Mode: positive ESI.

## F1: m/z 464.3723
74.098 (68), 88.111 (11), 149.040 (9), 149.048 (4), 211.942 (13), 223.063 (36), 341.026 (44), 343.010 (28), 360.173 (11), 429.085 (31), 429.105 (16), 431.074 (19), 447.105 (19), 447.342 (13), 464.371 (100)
Reads as siloxane background ion. This scan alone may not settle the call. Estimated probability 0.93. Elutes at 3.5 min.

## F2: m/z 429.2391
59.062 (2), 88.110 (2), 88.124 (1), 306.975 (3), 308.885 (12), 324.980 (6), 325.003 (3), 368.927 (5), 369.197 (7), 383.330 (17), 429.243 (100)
Ion formula C24H38KO4+; adduct and structure open. Another ion of the same compound would help confirm this. Elutes at 3.7 min.

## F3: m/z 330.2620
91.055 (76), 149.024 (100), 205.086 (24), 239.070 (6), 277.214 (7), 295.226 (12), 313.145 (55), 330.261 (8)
Ion formula C18H36NO4+; adduct and structure open. Elutes at 4.1 min.

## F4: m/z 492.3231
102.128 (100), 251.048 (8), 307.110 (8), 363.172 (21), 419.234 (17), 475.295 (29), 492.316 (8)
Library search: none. Candidate ion formulas, none certain: C27H46N3O3S+ (score 0.54, explains 83%). Under C27H46N3O3S+: main product ions: 475.295 C27H43N2O3S+, 419.234 C23H35N2O3S+, 363.172 C19H27N2O3S+, 307.110 C15H19N2O3S+, 102.128 C6H16N+. Precursor loses NH3 to 475.295. Elutes at 4.4 min.

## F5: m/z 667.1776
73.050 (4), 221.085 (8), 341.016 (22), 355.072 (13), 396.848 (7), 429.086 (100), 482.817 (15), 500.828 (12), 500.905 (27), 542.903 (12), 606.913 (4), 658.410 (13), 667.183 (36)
Reads as siloxane background ion. Estimated probability 0.95. Elutes at 4.9 min.

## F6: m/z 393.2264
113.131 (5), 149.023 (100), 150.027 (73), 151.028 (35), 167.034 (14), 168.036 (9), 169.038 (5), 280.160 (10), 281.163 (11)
Best ion formula, uncertain: C22H33O6+. This spectrum alone may not be enough to confirm it. Elutes at 5.1 min.

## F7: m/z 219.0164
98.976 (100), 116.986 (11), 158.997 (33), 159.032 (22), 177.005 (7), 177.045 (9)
Reads as metal adduct ion. Estimated probability 0.66. Elutes at 5.3 min.

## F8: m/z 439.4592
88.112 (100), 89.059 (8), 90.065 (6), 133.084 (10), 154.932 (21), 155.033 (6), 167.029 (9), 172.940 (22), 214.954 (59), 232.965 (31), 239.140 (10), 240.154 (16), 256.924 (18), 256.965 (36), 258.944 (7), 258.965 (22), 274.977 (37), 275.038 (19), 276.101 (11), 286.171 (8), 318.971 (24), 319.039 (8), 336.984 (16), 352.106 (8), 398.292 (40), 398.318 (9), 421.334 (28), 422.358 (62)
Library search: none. No formula scored well. By mass alone: 89.059 C4H9O2+, 88.112 C5H14N+. Elutes at 5.5 min.

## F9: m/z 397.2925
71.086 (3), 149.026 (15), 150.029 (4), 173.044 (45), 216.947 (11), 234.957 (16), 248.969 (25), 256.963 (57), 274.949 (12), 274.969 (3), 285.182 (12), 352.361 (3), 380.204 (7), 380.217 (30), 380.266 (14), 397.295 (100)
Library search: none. No formula scored well. Precursor loses NH3 to 380.266. By mass alone: 71.086 C5H11+. Elutes at 6.2 min.

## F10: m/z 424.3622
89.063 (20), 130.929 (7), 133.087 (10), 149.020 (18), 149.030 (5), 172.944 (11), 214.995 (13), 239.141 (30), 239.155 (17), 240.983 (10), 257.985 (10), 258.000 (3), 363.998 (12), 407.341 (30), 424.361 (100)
Best ion formula, uncertain: C22H50NO6+. This spectrum alone may not be enough to confirm it. Elutes at 6.2 min.

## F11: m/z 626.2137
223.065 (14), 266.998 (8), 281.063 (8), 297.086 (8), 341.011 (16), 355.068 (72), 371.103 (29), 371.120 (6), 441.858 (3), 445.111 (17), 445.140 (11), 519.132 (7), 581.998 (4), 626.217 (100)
Reads as siloxane background ion. Estimated probability 0.95. Elutes at 6.2 min.

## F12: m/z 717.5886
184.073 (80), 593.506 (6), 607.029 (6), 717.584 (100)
Likely formula C40H81N2O6P ([M+H]+, ion C40H82N2O6P+). Likely class: Sphingolipids. Estimated probability 0.90. Elutes at 6.2 min.
Peak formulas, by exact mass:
- 184.073 = C5H15NO4P+
- 717.584 = precursor

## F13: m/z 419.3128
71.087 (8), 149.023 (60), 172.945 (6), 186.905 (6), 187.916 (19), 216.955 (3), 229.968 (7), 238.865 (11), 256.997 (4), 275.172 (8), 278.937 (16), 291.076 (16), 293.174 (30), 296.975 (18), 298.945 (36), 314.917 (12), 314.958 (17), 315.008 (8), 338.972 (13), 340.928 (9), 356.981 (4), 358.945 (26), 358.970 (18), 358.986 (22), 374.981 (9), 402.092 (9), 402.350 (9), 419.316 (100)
Best ion formula, uncertain: C26H43O4+. Elutes at 6.4 min.

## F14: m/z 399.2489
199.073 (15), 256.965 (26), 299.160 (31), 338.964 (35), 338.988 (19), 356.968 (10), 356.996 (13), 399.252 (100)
Best ion formula, uncertain: C18H40O7P+. Elutes at 6.5 min.

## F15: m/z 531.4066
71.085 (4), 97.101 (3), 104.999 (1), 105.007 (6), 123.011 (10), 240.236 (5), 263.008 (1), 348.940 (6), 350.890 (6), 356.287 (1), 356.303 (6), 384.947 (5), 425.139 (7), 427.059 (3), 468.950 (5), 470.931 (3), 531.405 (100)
[M+H]+ of C30H58O5S; a weak lead is Didodecyl 3,3'-sulphinylbispropionate, CCCCCCCCCCCCOC(=O)CC[S+]([O-])CCC(=O)OCCCCCCCCCCCC or something close to it. Elutes at 6.6 min.

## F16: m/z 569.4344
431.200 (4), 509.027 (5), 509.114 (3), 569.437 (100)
Best ion formula, uncertain: C35H62KO3+. Another ion of the same compound would help confirm this. Elutes at 8.3 min.

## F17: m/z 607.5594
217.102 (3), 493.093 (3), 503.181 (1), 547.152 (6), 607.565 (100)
Best ion formula, uncertain: C39H75O4+. This scan alone may not settle the call. Elutes at 8.9 min.

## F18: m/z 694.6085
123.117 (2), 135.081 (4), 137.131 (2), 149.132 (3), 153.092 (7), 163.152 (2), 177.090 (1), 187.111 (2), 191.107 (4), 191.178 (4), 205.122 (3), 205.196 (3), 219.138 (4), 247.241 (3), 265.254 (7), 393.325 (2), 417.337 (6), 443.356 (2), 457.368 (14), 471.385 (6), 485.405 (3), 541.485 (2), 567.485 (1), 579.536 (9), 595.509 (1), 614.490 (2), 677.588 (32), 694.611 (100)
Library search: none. Candidate ion formulas, none certain: C46H80NO3+ (score 0.41, explains 93%). Precursor loses NH3 to 677.588. By mass alone: 123.117 C9H15+. Elutes at 10.1 min.

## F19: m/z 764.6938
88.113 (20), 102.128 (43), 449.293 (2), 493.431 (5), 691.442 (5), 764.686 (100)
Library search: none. No formula scored well. By mass alone: 102.128 C6H16N+, 88.113 C5H14N+. Elutes at 10.2 min.

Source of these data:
Sample origin: Homo sapiens
Study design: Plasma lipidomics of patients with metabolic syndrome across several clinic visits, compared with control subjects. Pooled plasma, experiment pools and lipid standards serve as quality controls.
Material: lipid standards
Run type: standard
Project: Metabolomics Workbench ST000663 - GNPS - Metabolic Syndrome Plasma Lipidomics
